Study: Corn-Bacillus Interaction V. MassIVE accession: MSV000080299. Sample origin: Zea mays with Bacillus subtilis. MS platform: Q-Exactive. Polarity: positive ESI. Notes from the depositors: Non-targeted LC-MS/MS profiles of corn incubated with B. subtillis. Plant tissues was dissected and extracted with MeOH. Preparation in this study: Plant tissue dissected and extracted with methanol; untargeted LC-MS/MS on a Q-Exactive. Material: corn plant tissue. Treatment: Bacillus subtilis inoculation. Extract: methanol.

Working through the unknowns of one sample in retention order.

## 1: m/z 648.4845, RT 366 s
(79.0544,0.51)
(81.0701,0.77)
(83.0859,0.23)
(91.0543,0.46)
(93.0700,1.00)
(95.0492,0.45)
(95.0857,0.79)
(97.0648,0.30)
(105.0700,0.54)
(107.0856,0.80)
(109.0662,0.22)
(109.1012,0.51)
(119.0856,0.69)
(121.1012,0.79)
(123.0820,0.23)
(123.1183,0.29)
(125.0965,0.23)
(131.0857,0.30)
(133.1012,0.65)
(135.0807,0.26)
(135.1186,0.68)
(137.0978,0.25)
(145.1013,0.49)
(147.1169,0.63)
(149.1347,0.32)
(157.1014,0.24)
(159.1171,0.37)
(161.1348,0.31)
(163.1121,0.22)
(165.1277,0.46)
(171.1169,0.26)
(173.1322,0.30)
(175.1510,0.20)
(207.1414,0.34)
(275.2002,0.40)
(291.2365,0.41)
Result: Small ions: 173.1322 C13H17+, 171.1169 C13H15+, 165.1277 C11H17O+, 159.1171 C12H15+, 157.1014 C12H13+, 147.1169 C11H15+, 145.1013 C11H13+, 133.1012 C10H13+, 131.0857 C10H11+, 125.0965 C8H13O+, 119.0856 C9H11+, 109.1012 C8H13+, 107.0856 C8H11+, 105.0700 C8H9+, 95.0857 C7H11+, 93.0700 C7H9+, 91.0543 C7H7+, 83.0859 C6H11+, 81.0701 C6H9+, 79.0544 C6H7+. Commonly read as 91.0543 (benzyl or tropylium), though other structures fit. Ranked ion formulas (unconfirmed): C35H70NO7S+, score 0.08. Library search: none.

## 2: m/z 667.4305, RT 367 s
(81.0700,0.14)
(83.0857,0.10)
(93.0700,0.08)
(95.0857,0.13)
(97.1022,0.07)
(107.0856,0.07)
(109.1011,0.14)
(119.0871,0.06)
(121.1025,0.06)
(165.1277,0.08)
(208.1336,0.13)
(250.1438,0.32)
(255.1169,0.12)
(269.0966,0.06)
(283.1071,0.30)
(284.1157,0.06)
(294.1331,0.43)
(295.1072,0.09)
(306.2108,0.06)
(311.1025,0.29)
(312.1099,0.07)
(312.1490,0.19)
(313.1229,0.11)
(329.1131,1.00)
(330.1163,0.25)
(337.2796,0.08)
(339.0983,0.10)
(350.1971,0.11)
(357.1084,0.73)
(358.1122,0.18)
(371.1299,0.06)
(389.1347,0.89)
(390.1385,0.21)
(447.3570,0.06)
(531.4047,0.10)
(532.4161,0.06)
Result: Small ions: 109.1011 C8H13+, 107.0856 C8H11+, 97.1022 C7H13+, 95.0857 C7H11+, 93.0700 C7H9+, 83.0857 C6H11+, 81.0700 C6H9+. Formula: undetermined. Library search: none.

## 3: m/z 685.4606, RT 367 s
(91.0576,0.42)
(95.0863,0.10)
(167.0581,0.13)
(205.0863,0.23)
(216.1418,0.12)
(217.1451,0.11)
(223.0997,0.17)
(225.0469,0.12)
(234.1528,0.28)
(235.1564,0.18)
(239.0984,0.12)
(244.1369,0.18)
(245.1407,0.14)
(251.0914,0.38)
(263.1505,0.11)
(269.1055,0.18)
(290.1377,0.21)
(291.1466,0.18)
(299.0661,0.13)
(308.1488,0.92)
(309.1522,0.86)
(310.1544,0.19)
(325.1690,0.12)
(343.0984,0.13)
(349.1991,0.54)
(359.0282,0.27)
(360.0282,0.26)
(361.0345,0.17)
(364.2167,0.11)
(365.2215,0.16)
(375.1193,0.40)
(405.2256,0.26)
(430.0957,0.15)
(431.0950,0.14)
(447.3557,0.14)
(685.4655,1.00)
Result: Tentative composition C39H66NaO8+. This ion alone may not settle the call.

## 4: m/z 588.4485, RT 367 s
(95.0855,0.02)
(121.0648,0.05) = C8H9O+
(123.0805,0.04) = C8H11O+
(139.0753,0.07) = C8H11O2+
(149.0597,0.09) = C9H9O2+
(167.0703,0.12) = C9H11O3+
(169.0862,0.03)
(177.0549,0.06) = C10H9O3+
(185.0808,0.08) = C9H13O4+
(195.0653,0.15) = C10H11O4+
(213.0758,1.00) = C10H13O5+
(214.0792,0.13)
(269.1380,0.10) = C14H21O5+
(275.2000,0.03)
(287.1484,0.05) = C14H23O6+
(399.2747,0.03)
Result: C32H62NO8+; most likely C32H58O8 as [M+NH4]+. No structure assigned. Confidence 0.88.
Chance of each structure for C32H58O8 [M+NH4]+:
tris(2-ethylhexyl) 2-acetyloxypropane-1,2,3-tricarboxylate, CCCCC(CC)COC(=O)CC(CC(=O)OCC(CC)CCCC)(OC(C)=O)C(=O)OCC(CC)CCCC 0.27
something else 0.73

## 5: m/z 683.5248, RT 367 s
(91.0575,0.04)
(153.0547,0.02)
(216.1384,0.11) = C14H18NO+
(217.1253,0.04)
(218.1541,0.02)
(234.1489,0.12) = C14H20NO2+
(239.0988,0.02)
(244.1330,0.20) = C15H18NO2+
(245.1369,0.04)
(262.1436,0.14) = C15H20NO3+
(263.1493,0.02)
(272.1275,0.06) = C16H18NO3+
(280.1540,0.08) = C15H22NO4+
(290.1382,0.18) = C16H20NO4+
(291.1410,0.04)
(308.1486,1.00) = C16H22NO5+
(309.0951,0.02)
(309.1520,0.19)
(326.1593,0.04)
(343.0919,0.04)
(359.0289,0.06)
(364.2119,0.14) = C20H30NO5+
(365.2149,0.03)
(375.1193,0.06)
(382.2227,0.06) = C20H32NO6+
(405.1282,0.02)
(429.0879,0.03)
(447.3468,0.03)
Result: Tentative composition C38H71N2O8+. Confidence 0.58.

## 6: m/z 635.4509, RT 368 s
(117.0336,0.04)
(145.0285,0.26) = C9H5O2+
(146.0318,0.02)
(177.0547,1.00) = C10H9O3+
(178.0580,0.12)
Result: Tentatively COc1cc(C=CC(=O)OCCCCCCCCCCCCCCCCCCCCCCCC(=O)OCC(O)CO)ccc1O or a related isomer (C37H62O8, [M+H]+). Confidence 0.52.
Chance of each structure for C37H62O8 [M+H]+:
COc1cc(C=CC(=O)OCCCCCCCCCCCCCCCCCCCCCCCC(=O)OCC(O)CO)ccc1O 0.24
COc1cc(C=CC(=O)OCC(O)COC(=O)CCCCCCCCCCCCCCCCCCCCCCCO)ccc1O (in silico) 0.03
something else 0.73

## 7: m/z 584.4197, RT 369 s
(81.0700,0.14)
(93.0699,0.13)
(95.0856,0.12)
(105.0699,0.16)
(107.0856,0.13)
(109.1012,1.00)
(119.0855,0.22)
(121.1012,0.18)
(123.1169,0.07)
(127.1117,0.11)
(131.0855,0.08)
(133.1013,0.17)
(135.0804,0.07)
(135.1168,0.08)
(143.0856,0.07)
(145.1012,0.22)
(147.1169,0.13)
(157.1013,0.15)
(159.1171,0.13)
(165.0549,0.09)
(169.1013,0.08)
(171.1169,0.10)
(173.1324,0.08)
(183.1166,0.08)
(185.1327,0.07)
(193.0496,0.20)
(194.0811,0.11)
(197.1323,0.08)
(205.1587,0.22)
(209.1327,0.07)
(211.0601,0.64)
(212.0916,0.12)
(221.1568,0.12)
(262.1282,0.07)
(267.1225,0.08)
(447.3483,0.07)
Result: Small ions: 173.1324 C13H17+, 171.1169 C13H15+, 169.1013 C13H13+, 159.1171 C12H15+, 157.1013 C12H13+, 147.1169 C11H15+, 145.1012 C11H13+, 143.0856 C11H11+, 135.1168 C10H15+, 133.1013 C10H13+, 131.0855 C10H11+, 123.1169 C9H15+, 119.0855 C9H11+, 109.1012 C8H13+, 107.0856 C8H11+, 105.0699 C8H9+, 95.0856 C7H11+, 93.0699 C7H9+, 81.0700 C6H9+. Formula: undetermined. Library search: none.

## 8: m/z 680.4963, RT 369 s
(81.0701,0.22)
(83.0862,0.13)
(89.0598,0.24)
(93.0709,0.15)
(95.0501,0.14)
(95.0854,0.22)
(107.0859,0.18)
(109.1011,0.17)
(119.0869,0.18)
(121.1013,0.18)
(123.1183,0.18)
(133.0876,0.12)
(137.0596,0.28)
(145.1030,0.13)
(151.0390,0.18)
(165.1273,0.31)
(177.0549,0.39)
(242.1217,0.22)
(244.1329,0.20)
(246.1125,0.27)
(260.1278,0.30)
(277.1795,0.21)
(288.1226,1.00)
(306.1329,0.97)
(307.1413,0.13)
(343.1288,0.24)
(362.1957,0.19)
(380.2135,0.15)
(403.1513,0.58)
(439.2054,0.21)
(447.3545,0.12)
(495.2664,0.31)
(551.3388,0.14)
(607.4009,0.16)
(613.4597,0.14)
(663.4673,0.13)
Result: Losses from the precursor: NH3 to 663.4673. Small ions: 109.1011 C8H13+, 107.0859 C8H11+, 95.0854 C7H11+, 95.0501 C6H7O+, 93.0709 C7H9+, 89.0598 C4H9O2+, 83.0862 C6H11+, 81.0701 C6H9+. Commonly read as 89.0598 (polyethylene glycol unit), though other structures fit. Formula: undetermined. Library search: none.

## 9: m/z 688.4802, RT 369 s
(81.0705,0.06) = C6H9+
(83.0865,0.16) = C6H11+
(89.0603,0.06)
(95.0862,0.11) = C7H11+
(97.1019,0.07) = C7H13+
(105.0706,0.04) = C8H9+
(107.0862,0.05) = C8H11+
(109.1025,0.04)
(117.0920,0.06) = C6H13O2+
(119.0866,0.05) = C9H11+
(146.0951,0.04) = C8H13NNa+
(161.0980,0.04)
(189.0936,0.04)
(207.1040,0.06) = C15H13N+•
(244.1358,0.10)
(251.0915,0.32) = C13H15O5+
(252.0980,0.19)
(253.1088,0.27) = C13H17O5+
(262.1469,0.05)
(271.1211,0.06) = C16H17NO3+•
(285.0981,0.07) = C13H17O7+
(290.1412,0.04)
(308.1507,0.11) = C16H22NO5+
(313.1310,0.06) = C18H19NO4+•
(319.0958,0.05)
(326.1714,0.06) = C18H25NNaO3+
(345.1117,0.05)
(347.0898,0.04)
(361.1105,0.13)
(379.1183,0.14)
(393.1356,0.05)
(411.1464,0.13)
(516.3323,0.11) = C28H47NNaO6+
(628.4619,0.07)
(629.4688,0.06) = C38H63NO6+•
(688.4769,1.00) = C38H67NNaO8+ precursor
Result: Tentative composition C38H67NNaO8+. A better scan would help confirm this. Confidence 0.64.

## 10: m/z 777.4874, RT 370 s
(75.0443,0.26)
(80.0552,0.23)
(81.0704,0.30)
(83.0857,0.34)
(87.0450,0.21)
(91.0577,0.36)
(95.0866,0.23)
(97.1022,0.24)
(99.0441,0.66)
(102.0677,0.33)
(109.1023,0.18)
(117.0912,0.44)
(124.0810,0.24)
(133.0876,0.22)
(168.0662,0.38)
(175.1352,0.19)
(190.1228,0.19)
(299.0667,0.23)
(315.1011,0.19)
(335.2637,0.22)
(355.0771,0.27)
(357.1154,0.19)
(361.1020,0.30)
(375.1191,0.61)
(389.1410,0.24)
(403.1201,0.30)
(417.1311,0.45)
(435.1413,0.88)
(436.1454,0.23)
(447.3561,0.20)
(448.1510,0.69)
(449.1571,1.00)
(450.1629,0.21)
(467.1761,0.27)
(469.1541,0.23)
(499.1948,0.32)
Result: Small ions: 168.0662 C8H10NO3+, 97.1022 C7H13+, 95.0866 C7H11+, 87.0450 C4H7O2+, 83.0857 C6H11+, 81.0704 C6H9+, 75.0443 C3H7O2+. Formula: undetermined. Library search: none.

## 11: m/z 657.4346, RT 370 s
(81.0709,0.08) = C6H9+
(83.0857,0.12) = C6H11+
(85.1020,0.05) = C6H13+
(87.0448,0.02)
(89.0598,0.11)
(93.0707,0.02)
(95.0866,0.09) = C7H11+
(97.0655,0.02)
(97.1022,0.09) = C7H13+
(105.0705,0.02)
(107.0865,0.02)
(109.1025,0.08)
(111.1178,0.03)
(119.0862,0.02)
(121.1025,0.03)
(133.0876,0.07)
(245.0953,0.03)
(259.1107,0.02)
(273.0881,0.12)
(275.1054,0.03)
(291.1021,0.07) = C19H15O3+
(301.1223,0.06) = C21H17O2+
(313.2790,0.07)
(329.1174,0.06)
(347.0863,0.05)
(347.1239,1.00)
(348.1265,0.22)
(361.1406,0.13)
(379.1507,0.74)
(380.1537,0.13)
(447.3537,0.02)
(657.4325,0.34) = C37H62NaO8+ precursor
Result: C37H62NaO8+; most likely C37H62O8 as [M+Na]+. No structure assigned. This ion alone may not settle the call. Confidence 0.79.

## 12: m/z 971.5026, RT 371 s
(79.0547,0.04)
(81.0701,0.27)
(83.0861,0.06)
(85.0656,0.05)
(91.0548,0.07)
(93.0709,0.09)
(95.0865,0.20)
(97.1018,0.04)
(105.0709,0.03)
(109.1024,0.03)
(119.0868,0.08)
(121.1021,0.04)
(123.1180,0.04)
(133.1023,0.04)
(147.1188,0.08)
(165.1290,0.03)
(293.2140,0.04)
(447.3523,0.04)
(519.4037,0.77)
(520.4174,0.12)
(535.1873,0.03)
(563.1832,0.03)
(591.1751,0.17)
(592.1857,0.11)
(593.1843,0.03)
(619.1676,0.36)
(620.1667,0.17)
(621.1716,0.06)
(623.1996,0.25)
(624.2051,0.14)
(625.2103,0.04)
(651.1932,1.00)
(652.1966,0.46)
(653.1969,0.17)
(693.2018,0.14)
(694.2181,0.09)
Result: Small ions: 95.0865 C7H11+, 93.0709 C7H9+, 91.0548 C7H7+, 83.0861 C6H11+, 81.0701 C6H9+. Formula: undetermined. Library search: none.

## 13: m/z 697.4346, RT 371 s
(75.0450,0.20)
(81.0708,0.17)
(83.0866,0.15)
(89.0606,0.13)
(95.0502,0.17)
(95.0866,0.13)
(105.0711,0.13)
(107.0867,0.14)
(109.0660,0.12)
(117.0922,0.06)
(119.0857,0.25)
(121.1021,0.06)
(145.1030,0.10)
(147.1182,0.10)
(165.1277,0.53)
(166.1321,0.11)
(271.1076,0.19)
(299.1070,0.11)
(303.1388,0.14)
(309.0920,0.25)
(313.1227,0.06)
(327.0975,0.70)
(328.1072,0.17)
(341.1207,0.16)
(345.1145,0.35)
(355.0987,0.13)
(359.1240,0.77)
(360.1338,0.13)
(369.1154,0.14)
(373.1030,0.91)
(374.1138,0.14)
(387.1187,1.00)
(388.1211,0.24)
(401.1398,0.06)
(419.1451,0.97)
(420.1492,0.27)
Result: Small ions: 119.0857 C9H11+, 95.0866 C7H11+, 89.0606 C4H9O2+, 83.0866 C6H11+, 81.0708 C6H9+, 75.0450 C3H7O2+. Formula: undetermined. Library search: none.

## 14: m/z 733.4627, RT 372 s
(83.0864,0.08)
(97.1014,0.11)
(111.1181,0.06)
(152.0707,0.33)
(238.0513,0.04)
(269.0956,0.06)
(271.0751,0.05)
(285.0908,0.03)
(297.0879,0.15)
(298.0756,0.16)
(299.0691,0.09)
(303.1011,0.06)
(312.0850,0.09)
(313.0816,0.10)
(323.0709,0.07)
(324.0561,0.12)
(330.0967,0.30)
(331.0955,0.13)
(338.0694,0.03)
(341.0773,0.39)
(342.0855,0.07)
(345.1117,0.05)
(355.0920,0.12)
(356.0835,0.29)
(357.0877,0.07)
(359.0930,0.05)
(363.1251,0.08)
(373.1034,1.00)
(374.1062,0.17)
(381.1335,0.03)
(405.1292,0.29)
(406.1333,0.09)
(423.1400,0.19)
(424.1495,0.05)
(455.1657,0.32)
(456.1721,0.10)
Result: Small ions: 97.1014 C7H13+, 83.0864 C6H11+. Formula: undetermined. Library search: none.

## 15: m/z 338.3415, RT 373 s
(81.0701,0.30) = C6H9+
(83.0857,0.45) = C6H11+
(84.0897,0.05)
(85.1012,0.13) = C6H13+
(86.0602,0.09) = C4H8NO+
(93.0698,0.10) = C7H9+
(95.0856,0.35) = C7H11+
(97.0648,0.14) = C6H9O+
(97.1013,0.52) = C7H13+
(98.1055,0.07)
(100.0758,0.16) = C5H10NO+
(107.0855,0.13) = C8H11+
(109.1012,0.23) = C8H13+
(111.0804,0.13) = C7H11O+
(111.1168,0.27) = C8H15+
(114.0914,0.20) = C6H12NO+
(121.1012,0.24)
(123.1168,0.11) = C9H15+
(125.0960,0.09) = C8H13O+
(125.1337,0.08)
(128.1070,0.12) = C7H14NO+
(135.1169,0.28) = C10H15+
(139.1117,0.08) = C9H15O+
(142.1229,0.09) = C8H16NO+
(149.1326,0.21) = C11H17+
(151.1500,0.04)
(153.1295,0.05)
(163.1481,0.11) = C12H19+
(177.1658,0.07)
(184.1721,0.05)
(205.1976,0.05)
(303.3039,0.35) = C22H39+
(304.3068,0.09)
(321.3150,0.42) = C22H41O+
(322.3199,0.16)
(338.3414,1.00) = C22H44NO+ precursor
Result: C22H44NO+; most likely C22H43NO as [M+H]+. No structure assigned. Confidence 0.97.

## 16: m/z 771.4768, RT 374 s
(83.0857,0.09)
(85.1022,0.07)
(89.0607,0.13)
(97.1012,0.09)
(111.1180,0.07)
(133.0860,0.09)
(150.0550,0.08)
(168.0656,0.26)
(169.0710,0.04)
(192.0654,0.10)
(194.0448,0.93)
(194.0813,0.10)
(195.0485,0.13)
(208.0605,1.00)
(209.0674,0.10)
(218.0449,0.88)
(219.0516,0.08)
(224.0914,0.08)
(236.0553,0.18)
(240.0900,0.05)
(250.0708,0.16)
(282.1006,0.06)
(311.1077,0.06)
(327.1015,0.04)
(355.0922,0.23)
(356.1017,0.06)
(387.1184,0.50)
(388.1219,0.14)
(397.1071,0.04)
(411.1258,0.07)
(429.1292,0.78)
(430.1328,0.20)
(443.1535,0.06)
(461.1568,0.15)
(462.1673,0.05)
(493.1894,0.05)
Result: Small ions: 97.1012 C7H13+, 89.0607 C4H9O2+, 85.1022 C6H13+, 83.0857 C6H11+. Formula: undetermined. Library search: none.
